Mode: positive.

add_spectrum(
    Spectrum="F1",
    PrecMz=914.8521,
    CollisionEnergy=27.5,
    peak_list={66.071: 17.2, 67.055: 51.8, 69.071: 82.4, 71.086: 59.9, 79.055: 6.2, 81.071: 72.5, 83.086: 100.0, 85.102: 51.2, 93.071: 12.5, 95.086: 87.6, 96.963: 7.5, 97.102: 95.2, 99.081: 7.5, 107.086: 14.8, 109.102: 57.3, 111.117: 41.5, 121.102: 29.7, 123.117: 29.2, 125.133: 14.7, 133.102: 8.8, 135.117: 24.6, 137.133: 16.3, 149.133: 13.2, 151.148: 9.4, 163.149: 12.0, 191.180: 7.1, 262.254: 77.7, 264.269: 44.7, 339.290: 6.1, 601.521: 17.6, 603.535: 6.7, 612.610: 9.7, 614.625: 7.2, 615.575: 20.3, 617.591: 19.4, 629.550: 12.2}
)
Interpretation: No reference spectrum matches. No confident formula. Fragments with one fitting formula: 163.149 C12H19+, 151.148 C11H19+, 133.102 C10H13+, 125.133 C9H17+, 111.117 C8H15+, 109.102 C8H13+, 107.086 C8H11+, 99.081 C6H11O+, 97.102 C7H13+, 95.086 C7H11+, 93.071 C7H9+, 85.102 C6H13+, 83.086 C6H11+, 81.071 C6H9+, 79.055 C6H7+, 71.086 C5H11+, 69.071 C5H9+, 67.055 C5H7+. Elutes at 22.8 min.

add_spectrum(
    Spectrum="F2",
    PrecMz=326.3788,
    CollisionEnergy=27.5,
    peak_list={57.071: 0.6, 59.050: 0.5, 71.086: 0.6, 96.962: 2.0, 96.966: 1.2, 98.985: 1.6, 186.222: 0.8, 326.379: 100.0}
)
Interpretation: Best ion formula, uncertain: C22H48N+. Elutes at 22.9 min.

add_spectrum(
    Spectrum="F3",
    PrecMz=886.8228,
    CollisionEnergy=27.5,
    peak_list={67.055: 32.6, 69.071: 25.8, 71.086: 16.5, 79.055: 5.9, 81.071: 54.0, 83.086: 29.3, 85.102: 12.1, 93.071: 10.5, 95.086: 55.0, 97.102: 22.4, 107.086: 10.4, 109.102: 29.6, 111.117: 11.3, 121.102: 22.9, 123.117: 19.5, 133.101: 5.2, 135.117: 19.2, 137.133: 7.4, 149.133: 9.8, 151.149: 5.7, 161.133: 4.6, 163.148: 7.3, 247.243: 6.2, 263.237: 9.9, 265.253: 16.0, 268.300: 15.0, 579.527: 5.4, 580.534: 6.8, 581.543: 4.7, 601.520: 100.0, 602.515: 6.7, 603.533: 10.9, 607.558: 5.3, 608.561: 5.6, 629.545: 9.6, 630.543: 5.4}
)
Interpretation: Best ion formula, uncertain: C57H108NO5+. Elutes at 22.9 min.
Annotated peaks: 67.055: C5H7+ | 69.071: C5H9+ | 71.086: C5H11+ | 79.055: C6H7+ | 81.071: C6H9+ | 83.086: C6H11+ | 85.102: C6H13+ | 93.071: C7H9+ | 95.086: C7H11+ | 97.102: C7H13+ | 107.086: C8H11+ | 109.102: C8H13+ | 111.117: C8H15+ | 133.101: C10H13+ | 151.149: C11H19+ | 161.133: C12H17+ | 163.148: C12H19+ | 247.243: C18H31+ | 263.237: C18H31O+ | 265.253: C18H33O+ | 268.300: C18H38N+ | 580.534: C36H70NO4+

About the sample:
Species: Homo sapiens
MS platform: Thermo Q Exactive Orbitrap
Study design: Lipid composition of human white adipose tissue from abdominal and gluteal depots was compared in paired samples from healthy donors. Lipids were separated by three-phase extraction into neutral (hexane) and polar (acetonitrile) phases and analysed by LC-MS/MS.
Extract: hexane phase (neutral lipids)
Material: adipose tissue
Clinical group: healthy
Sample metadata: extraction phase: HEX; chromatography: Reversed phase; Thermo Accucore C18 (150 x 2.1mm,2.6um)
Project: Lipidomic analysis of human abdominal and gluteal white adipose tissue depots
